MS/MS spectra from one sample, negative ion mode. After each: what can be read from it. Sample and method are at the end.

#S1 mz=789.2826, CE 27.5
- mz 745.2932 intensity 999 C34H49O18- (loss of CO2)
- mz 115.0029 intensity 54 C4H3O4-
- mz 113.0245 intensity 497 C5H5O3-
- mz 101.0244 intensity 136 C4H5O3-
- mz 99.0088 intensity 45 C4H3O3-
- mz 89.0242 intensity 67 C3H5O3-
- mz 85.0293 intensity 220 C4H5O2-
- mz 75.0087 intensity 313 C2H3O3-
- mz 71.0138 intensity 266 C3H3O2-
- mz 59.0138 intensity 323 C2H3O2-
Identity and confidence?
Tentative composition C35H49O20-. Estimated probability 0.89.

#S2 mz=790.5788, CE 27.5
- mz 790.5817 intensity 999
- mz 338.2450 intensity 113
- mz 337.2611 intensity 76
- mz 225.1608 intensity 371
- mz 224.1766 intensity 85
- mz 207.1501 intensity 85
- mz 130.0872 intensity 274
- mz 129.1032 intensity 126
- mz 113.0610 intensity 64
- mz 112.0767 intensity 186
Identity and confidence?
Fragments with one fitting formula: 130.0872 C6H12NO2-, 129.1032 C6H13N2O-, 113.0610 C6H9O2-, 112.0767 C6H10NO-.

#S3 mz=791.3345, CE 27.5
- mz 747.3433 intensity 294 C35H55O17- (loss of CO2)
- mz 705.3270 intensity 230
- mz 687.3209 intensity 664
- mz 121.0294 intensity 805 C7H5O2-
- mz 113.0237 intensity 359 C5H5O3-
- mz 101.0243 intensity 999 C4H5O3-
- mz 89.0243 intensity 339 C3H5O3-
- mz 73.0292 intensity 300 C3H5O2-
- mz 71.0137 intensity 917 C3H3O2-
- mz 59.0138 intensity 703 C2H3O2-
What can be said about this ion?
Likely formula C36H56O19 ([M-H]-, ion C36H55O19-). Estimated probability 0.72.

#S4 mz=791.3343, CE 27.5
- mz 747.3427 intensity 818
- mz 705.3351 intensity 580 C33H53O16- (loss of C3H2O3)
- mz 687.3231 intensity 817 C33H51O15-
- mz 161.0455 intensity 285 C6H9O5-
- mz 113.0245 intensity 408 C5H5O3-
- mz 101.0243 intensity 815 C4H5O3-
- mz 89.0243 intensity 549 C3H5O3-
- mz 85.0295 intensity 291 C4H5O2-
- mz 71.0137 intensity 999 C3H3O2-
- mz 59.0138 intensity 818 C2H3O2-
Best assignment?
Likely formula C36H56O19 ([M-H]-, ion C36H55O19-). Estimated probability 0.75.

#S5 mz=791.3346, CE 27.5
- mz 791.3345 intensity 999 C36H55O19- precursor
- mz 161.0452 intensity 96 C6H9O5-
- mz 131.0347 intensity 78 C5H7O4-
- mz 119.0345 intensity 104 C4H7O4-
- mz 113.0242 intensity 190 C5H5O3-
- mz 101.0243 intensity 380 C4H5O3-
- mz 89.0242 intensity 290 C3H5O3-
- mz 85.0296 intensity 126 C4H5O2-
- mz 71.0138 intensity 344 C3H3O2-
- mz 59.0138 intensity 351 C2H3O2-
Best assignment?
Likely formula C36H56O19 ([M-H]-, ion C36H55O19-). Estimated probability 0.73.

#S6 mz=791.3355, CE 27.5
- mz 747.3437 intensity 879 C35H55O17- (loss of CO2)
- mz 705.3350 intensity 599 C33H53O16- (loss of C3H2O3)
- mz 687.3201 intensity 972
- mz 125.0242 intensity 503 C6H5O3-
- mz 113.0243 intensity 260 C5H5O3-
- mz 101.0242 intensity 999 C4H5O3-
- mz 89.0244 intensity 872 C3H5O3-
- mz 73.0292 intensity 213 C3H5O2-
- mz 71.0138 intensity 660 C3H3O2-
- mz 59.0137 intensity 782 C2H3O2-
Which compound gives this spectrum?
Likely formula C36H56O19 ([M-H]-, ion C36H55O19-). Estimated probability 0.74.

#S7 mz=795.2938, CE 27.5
- mz 733.2938 intensity 517 C33H49O18- (loss of CH2O3)
- mz 383.1195 intensity 470 C14H23O12-
- mz 179.0562 intensity 539 C6H11O6-
- mz 161.0454 intensity 424 C6H9O5-
- mz 119.0349 intensity 375 C4H7O4-
- mz 113.0244 intensity 661 C5H5O3-
- mz 101.0243 intensity 996 C4H5O3-
- mz 89.0243 intensity 999 C3H5O3-
- mz 71.0137 intensity 857 C3H3O2-
- mz 59.0138 intensity 862 C2H3O2-
Identity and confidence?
Tentative composition C34H51O21-. Estimated probability 0.79.

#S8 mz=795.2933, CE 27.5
- mz 751.3026 intensity 944 C33H51O19- (loss of CO2)
- mz 709.2929 intensity 306 C31H49O18- (loss of C3H2O3)
- mz 691.2823 intensity 376 C31H47O17-
- mz 161.0452 intensity 361 C6H9O5-
- mz 119.0348 intensity 393 C4H7O4-
- mz 113.0244 intensity 540 C5H5O3-
- mz 101.0243 intensity 837 C4H5O3-
- mz 89.0243 intensity 999 C3H5O3-
- mz 71.0137 intensity 732 C3H3O2-
- mz 59.0138 intensity 705 C2H3O2-
Annotation?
Tentative composition C34H51O21-. Estimated probability 0.79.

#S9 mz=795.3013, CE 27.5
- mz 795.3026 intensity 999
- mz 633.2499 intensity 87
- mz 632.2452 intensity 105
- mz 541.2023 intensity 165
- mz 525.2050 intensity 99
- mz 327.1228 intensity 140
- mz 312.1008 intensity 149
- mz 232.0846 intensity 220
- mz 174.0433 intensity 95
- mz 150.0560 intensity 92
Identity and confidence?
Neutral losses: C6H10O5 to 633.2499.

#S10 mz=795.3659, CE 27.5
- mz 421.2081 intensity 115 C19H33O10-
- mz 221.0666 intensity 127 C8H13O7-
- mz 161.0455 intensity 199 C6H9O5-
- mz 113.0244 intensity 241 C5H5O3-
- mz 101.0243 intensity 563 C4H5O3-
- mz 89.0243 intensity 126 C3H5O3-
- mz 83.0136 intensity 121 C4H3O2-
- mz 73.0294 intensity 594 C3H5O2-
- mz 71.0137 intensity 291 C3H3O2-
- mz 59.0138 intensity 999 C2H3O2-
Which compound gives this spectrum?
Tentative composition C36H59O19-. Estimated probability 0.64.

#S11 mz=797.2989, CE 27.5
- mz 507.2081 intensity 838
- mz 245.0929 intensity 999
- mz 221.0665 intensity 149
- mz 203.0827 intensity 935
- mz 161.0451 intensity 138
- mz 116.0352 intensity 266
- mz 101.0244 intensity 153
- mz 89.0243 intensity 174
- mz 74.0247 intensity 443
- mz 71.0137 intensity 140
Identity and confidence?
Fragments with one fitting formula: 116.0352 C4H6NO3-, 101.0244 C4H5O3-, 89.0243 C3H5O3-, 74.0247 C2H4NO2-, 71.0137 C3H3O2-. Commonly read as 89.0243 (lactate), 74.0247 (glycinate), though other structures fit.

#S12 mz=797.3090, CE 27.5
- mz 753.3187 intensity 999 C33H53O19- (loss of CO2)
- mz 711.3091 intensity 260 C31H51O18- (loss of C3H2O3)
- mz 693.2966 intensity 517 C31H49O17-
- mz 125.0243 intensity 249 C6H5O3-
- mz 119.0347 intensity 254 C4H7O4-
- mz 113.0243 intensity 447 C5H5O3-
- mz 101.0243 intensity 793 C4H5O3-
- mz 89.0243 intensity 696 C3H5O3-
- mz 71.0138 intensity 618 C3H3O2-
- mz 59.0137 intensity 783 C2H3O2-
Best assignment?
Tentative composition C34H53O21-. Estimated probability 0.51.

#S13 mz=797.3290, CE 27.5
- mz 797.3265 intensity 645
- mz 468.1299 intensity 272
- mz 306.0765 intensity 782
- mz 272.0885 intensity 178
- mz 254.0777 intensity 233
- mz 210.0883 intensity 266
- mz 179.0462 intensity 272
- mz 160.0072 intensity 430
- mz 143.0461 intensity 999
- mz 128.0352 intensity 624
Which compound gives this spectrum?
Fragments with one fitting formula: 143.0461 C5H7N2O3-, 128.0352 C5H6NO3-.

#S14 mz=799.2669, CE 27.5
- mz 799.2664 intensity 999 C36H47O20- precursor
- mz 431.1703 intensity 292
- mz 281.1169 intensity 192
- mz 269.1186 intensity 238 C17H17O3-
- mz 113.0242 intensity 395 C5H5O3-
- mz 101.0243 intensity 148 C4H5O3-
- mz 85.0293 intensity 255 C4H5O2-
- mz 75.0086 intensity 291 C2H3O3-
- mz 71.0138 intensity 255 C3H3O2-
- mz 59.0138 intensity 240 C2H3O2-
Which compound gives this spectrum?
Tentative composition C36H47O20-. Estimated probability 0.84.

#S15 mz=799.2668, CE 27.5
- mz 401.1610 intensity 304 C22H25O7-
- mz 386.1374 intensity 427 C21H22O7-•
- mz 383.1136 intensity 368 C21H19O7-
- mz 371.1126 intensity 237
- mz 323.0982 intensity 999 C12H19O10-
- mz 125.0241 intensity 229 C6H5O3-
- mz 101.0242 intensity 365 C4H5O3-
- mz 89.0243 intensity 427 C3H5O3-
- mz 71.0138 intensity 377 C3H3O2-
- mz 59.0138 intensity 592 C2H3O2-
Which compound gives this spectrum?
Tentative composition C36H47O20-. Estimated probability 0.87.

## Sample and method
Study organism: Selaginella moellendorffii
MS platform: Q Exactive
Dataset: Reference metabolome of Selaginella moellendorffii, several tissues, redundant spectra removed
